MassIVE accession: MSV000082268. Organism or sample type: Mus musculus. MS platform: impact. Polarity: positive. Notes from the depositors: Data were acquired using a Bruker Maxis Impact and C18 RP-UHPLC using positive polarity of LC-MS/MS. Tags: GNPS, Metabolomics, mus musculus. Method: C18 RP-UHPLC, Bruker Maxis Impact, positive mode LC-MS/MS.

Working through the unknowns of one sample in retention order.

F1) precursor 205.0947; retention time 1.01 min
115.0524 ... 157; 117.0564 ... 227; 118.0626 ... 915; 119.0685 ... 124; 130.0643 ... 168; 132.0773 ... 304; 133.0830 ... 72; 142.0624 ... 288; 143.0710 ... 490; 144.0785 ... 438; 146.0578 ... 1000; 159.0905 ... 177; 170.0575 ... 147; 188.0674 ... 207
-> Mass differences fit NH3 to 188.0674, H2O + NH3 to 170.0575. Tentative formulas, best first: C9H14N2NaO2+ 0.11.

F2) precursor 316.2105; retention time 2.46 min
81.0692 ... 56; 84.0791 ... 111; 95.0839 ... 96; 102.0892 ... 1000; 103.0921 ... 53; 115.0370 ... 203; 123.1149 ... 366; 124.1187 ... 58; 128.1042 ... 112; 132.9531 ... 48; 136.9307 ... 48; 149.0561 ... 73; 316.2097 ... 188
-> Tentative composition C16H30NO5+. This scan alone may not settle the call.

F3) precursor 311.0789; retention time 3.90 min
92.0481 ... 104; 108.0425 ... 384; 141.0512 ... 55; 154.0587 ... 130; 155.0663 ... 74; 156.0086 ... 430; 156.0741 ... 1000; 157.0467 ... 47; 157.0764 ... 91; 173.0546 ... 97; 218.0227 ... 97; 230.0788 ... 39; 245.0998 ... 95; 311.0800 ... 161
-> Likely Sulfadimethoxine, COc1cc(NS(=O)(=O)c2ccc(N)cc2)nc(OC)n1 (C12H14N4O4S, [M+H]+). Much of the strong signal is not assigned to this ion.

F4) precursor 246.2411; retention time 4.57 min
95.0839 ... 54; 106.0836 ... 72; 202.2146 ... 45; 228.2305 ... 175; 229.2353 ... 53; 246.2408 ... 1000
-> Mass differences fit H2O to 228.2305. Tentative composition C14H32NO2+.
Ranked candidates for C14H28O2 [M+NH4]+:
  Myristic acid, CCCCCCCCCCCCCC(=O)O (11%)
  none of these (89%)

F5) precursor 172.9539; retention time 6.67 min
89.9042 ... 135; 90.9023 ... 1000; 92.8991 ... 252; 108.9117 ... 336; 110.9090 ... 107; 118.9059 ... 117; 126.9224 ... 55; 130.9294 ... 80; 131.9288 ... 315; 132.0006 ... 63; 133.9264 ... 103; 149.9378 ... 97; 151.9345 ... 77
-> Likely inorganic or metal-containing ion.

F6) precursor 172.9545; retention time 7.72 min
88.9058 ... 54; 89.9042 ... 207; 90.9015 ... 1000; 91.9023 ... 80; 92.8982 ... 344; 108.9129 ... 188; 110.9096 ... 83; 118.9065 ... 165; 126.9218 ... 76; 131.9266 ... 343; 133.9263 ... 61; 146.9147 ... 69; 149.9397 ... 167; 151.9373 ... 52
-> Likely inorganic or metal-containing ion.

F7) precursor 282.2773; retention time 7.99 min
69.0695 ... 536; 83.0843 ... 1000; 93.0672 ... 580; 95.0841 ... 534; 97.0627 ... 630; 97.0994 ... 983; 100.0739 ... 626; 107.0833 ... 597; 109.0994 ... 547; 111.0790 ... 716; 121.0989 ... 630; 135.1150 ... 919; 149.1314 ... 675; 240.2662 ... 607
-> Mass differences fit C2H2O to 240.2662. The ion is C18H36NO+. This scan alone may not settle the call. Much of the strong signal is not assigned to this ion.

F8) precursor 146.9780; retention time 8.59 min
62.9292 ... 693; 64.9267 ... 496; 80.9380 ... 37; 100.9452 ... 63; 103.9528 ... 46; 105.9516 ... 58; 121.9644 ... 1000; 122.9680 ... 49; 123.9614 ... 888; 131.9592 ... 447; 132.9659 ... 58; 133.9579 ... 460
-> Likely inorganic or metal-containing ion.

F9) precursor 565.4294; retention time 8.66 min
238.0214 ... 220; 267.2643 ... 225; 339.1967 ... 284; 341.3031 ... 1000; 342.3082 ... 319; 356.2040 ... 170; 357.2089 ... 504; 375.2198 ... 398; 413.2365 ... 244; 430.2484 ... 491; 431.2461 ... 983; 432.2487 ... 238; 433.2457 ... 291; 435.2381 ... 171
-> Unknown.

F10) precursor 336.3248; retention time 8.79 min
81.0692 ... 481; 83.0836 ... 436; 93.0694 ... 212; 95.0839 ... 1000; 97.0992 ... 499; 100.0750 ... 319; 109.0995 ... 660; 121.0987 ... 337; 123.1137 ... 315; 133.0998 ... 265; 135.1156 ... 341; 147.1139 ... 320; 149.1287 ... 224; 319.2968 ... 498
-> Mass differences fit NH3 to 319.2968. The ion is C22H42NO+. This scan alone may not settle the call. Much of the strong signal is not assigned to this ion.

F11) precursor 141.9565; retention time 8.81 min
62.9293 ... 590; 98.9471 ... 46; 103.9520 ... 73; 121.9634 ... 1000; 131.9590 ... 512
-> Likely inorganic or metal-containing ion.

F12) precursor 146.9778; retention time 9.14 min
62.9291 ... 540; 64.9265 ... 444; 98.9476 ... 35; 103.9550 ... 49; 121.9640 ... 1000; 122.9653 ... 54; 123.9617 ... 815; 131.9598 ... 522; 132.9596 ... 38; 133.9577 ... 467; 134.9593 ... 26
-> Likely inorganic or metal-containing ion.

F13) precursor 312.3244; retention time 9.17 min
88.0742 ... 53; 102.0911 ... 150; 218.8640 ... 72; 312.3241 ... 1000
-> Ion C20H42NO+, likely [M+H]+ of C20H41NO; structure open. This scan alone may not settle the call.

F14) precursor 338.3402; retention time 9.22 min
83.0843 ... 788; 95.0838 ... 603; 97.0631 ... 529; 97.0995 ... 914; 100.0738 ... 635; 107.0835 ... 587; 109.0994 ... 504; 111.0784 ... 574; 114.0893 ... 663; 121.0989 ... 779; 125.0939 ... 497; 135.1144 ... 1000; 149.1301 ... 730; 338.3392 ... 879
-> The ion is C22H44NO+. This scan alone may not settle the call. Much of the strong signal is not assigned to this ion.

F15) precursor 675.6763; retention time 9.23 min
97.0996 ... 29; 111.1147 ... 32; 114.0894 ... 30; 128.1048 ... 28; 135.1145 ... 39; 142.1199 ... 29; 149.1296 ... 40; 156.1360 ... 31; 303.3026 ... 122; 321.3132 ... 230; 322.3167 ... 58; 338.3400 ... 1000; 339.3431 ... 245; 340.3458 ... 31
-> The ion is C44H87N2O2+. This scan alone may not settle the call.
